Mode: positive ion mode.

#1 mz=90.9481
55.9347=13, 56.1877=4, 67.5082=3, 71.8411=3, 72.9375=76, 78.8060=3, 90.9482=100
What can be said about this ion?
Reads as inorganic or metal-containing ion. A better scan would help confirm this. Elutes at 59 s.

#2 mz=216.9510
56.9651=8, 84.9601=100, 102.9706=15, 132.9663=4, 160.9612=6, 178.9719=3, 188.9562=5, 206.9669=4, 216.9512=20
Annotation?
Reads as inorganic or metal-containing ion. Elutes at 75 s.

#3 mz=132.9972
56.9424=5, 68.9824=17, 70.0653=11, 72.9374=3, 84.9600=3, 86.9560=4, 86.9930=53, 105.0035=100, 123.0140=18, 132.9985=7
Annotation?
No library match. Formula: undetermined. Mass differences fit CO to 105.0035. Elutes at 75 s.

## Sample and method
Acquired on: Orbitrap ID-X
Preparation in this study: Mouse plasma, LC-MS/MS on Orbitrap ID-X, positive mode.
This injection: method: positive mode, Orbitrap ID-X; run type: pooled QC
Dataset: Snake Metabolomics bothrops Daboia
Tags: Snake Metabolomics
Accession: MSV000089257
